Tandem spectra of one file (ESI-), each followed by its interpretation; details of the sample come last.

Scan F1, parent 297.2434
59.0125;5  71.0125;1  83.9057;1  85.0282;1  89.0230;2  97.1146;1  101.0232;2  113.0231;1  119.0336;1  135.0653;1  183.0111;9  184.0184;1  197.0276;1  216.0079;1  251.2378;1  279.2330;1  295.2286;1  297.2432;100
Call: The ion is C18H33O3-. Energy setting: 27.5.

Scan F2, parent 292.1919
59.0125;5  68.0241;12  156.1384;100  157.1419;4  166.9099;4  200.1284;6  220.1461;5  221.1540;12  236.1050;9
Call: [M-H]- of C17H27NO3; best candidate, uncertain: Nonivamide, CCCCCCCCC(=O)NCc1ccc(O)c(OC)c1. Energy setting: 27.5.

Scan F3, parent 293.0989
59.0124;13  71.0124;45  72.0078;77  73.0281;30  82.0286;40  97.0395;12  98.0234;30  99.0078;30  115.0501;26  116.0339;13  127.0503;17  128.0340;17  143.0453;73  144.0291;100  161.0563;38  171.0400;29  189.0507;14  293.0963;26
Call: Mass differences fit C5H8O4 to 161.0563. Energy setting: 27.5.

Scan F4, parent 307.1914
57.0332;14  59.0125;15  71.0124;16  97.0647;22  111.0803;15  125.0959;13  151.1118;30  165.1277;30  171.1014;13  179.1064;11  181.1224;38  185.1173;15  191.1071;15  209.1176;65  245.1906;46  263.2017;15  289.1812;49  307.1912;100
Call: Mass differences fit H2O to 289.1812, CO2 to 263.2017. Energy setting: 27.5.

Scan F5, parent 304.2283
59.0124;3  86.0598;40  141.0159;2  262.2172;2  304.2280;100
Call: Ion C19H30NO2-, likely [M-H]- of C19H31NO2; structure open. Energy setting: 27.5.

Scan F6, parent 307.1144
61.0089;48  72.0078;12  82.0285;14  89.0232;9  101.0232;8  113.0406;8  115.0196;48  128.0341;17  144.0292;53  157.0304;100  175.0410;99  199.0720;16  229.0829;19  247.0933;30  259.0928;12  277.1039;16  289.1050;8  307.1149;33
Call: Mass differences fit CH2O to 277.1039, C2H4O2 to 247.0933. Energy setting: 27.5.

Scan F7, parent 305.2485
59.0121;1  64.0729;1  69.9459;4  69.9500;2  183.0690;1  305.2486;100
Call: Ion C20H33O2-, likely [M-H]- of C20H34O2; structure open. Energy setting: 27.5.

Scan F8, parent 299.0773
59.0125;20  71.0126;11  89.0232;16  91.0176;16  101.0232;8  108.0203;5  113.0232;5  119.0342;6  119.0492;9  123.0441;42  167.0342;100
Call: Mass differences fit C5H8O4 to 167.0342. Small ions: 108.0203 C4H2N3O-. Energy setting: 27.5.

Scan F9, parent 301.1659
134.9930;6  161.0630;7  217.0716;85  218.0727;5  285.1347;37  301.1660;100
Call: Ranked ion formulas (unconfirmed): C15H25O6- 0.77. The first would be C15H26O6 as [M-H]-. Under C15H25O6-: peaks explained: 285.1347 C14H21O6-, 217.0716 C9H13O6-, 134.9930 C3H3O6-. Energy setting: 27.5.

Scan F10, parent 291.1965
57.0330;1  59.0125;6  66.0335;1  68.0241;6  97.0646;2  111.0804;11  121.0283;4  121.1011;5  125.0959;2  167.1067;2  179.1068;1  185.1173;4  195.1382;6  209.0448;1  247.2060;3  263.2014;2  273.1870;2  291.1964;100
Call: The ion is C18H27O3-. Energy setting: 27.5.

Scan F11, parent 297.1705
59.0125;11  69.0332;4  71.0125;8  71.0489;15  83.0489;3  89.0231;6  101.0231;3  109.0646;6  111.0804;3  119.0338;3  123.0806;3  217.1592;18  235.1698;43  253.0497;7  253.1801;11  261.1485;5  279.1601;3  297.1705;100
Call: Ion C16H25O5-, likely [M-H]- of C16H26O5; structure open. Energy setting: 27.5.

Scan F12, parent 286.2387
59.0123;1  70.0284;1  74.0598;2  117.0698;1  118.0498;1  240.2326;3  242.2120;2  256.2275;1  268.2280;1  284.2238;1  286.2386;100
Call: The ion is C16H32NO3-. Energy setting: 27.5.

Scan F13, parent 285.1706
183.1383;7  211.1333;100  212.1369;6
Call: Tentative composition C15H25O5-. Energy setting: 27.5.
Fragment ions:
183.1383 C11H19O2-
211.1333 C12H19O3- loss of C3H6O2

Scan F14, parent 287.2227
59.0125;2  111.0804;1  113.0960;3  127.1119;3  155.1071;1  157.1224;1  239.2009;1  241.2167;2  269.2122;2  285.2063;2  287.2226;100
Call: Mass differences fit H2O to 269.2122, CH2O2 to 241.2167. Energy setting: 27.5.

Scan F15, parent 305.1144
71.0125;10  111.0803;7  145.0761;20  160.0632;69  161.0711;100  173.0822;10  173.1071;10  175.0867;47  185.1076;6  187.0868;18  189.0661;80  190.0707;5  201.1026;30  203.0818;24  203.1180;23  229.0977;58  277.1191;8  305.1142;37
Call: Small ions: 173.0822 C8H13O4-, 160.0632 C7H6N5-. Energy setting: 27.5.

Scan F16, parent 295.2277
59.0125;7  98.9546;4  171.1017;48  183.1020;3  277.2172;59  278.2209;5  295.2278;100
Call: Tentative composition C18H31O3-. This spectrum alone may not be enough to confirm it. Energy setting: 27.5.
Fragment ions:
183.1020 C10H15O3-
277.2172 C18H29O2- loss of H2O
295.2278 precursor

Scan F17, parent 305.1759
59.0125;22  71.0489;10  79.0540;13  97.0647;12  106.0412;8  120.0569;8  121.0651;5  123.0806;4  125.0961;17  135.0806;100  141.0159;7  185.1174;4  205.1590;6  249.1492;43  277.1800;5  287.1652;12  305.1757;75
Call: Mass differences fit H2O to 287.1652. Small ions: 120.0569 C6H6N3-, 106.0412 C5H4N3-. Energy setting: 27.5.

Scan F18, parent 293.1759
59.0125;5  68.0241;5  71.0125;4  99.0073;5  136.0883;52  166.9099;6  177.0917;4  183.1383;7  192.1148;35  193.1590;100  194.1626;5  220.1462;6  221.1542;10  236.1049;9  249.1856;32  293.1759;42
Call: Ion C17H25O4-, likely [M-H]- of C17H26O4; structure open. Energy setting: 27.5.
Fragment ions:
177.0917 C11H13O2-
183.1383 C11H19O2-
192.1148 C12H16O2-•
193.1590 C13H21O-
221.1542 C14H21O2- loss of C3H4O2
249.1856 C16H25O2- loss of CO2
293.1759 precursor

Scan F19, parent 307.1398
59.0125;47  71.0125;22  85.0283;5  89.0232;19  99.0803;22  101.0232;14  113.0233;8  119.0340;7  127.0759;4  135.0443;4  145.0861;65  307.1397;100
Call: Tentative composition C13H23O8-. This spectrum alone may not be enough to confirm it. Energy setting: 27.5.

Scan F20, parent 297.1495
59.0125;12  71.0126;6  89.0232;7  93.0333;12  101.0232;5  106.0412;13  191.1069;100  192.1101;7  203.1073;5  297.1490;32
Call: [M-H]- of C19H22O3; probably 1,7-bis(4-hydroxyphenyl)heptan-3-one, O=C(CCCCc1ccc(O)cc1)CCc1ccc(O)cc1 or a near isomer. Class: Diarylheptanoids. Energy setting: 27.5.
Fragment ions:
191.1069 C12H15O2-
203.1073 C13H15O2- loss of C6H6O
297.1490 precursor
Ranked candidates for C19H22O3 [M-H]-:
1,7-bis(4-hydroxyphenyl)heptan-3-one, O=C(CCCCc1ccc(O)cc1)CCc1ccc(O)cc1 15%
other 85%

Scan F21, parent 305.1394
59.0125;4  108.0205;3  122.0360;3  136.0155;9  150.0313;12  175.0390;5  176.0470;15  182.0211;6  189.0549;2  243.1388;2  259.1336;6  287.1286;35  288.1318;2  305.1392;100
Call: The ion is C17H21O5-. Energy setting: 27.5.

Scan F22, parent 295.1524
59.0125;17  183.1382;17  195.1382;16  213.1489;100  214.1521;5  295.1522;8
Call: Unknown. Energy setting: 27.5.

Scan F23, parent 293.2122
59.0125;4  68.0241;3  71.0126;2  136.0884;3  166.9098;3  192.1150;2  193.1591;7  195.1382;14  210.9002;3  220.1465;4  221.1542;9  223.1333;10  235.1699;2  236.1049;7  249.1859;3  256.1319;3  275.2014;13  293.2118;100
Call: Tentative composition C18H29O3-. This spectrum alone may not be enough to confirm it. Energy setting: 27.5.
Fragment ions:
192.1150 C12H16O2-•
193.1591 C13H21O-
195.1382 C12H19O2- loss of C6H10O
220.1465 C14H20O2-•
221.1542 C14H21O2- loss of C4H8O
223.1333 C13H19O3- loss of C5H10
235.1699 C15H23O2- loss of C3H6O
249.1859 C16H25O2- loss of C2H4O
275.2014 C18H27O2- loss of H2O
293.2118 precursor

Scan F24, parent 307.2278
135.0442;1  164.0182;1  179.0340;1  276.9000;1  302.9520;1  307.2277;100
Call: Tentative composition C19H31O3-. Energy setting: 27.5.

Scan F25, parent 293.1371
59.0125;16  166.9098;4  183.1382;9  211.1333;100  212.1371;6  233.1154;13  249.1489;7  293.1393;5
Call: Mass differences fit C2H4O2 to 233.1154. Energy setting: 27.5.

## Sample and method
Study organism: Hemerocallis fulva
Instrument: Q Exactive
Dataset: Reference metabolome of Hemerocallis fulva, several tissues, redundant spectra removed
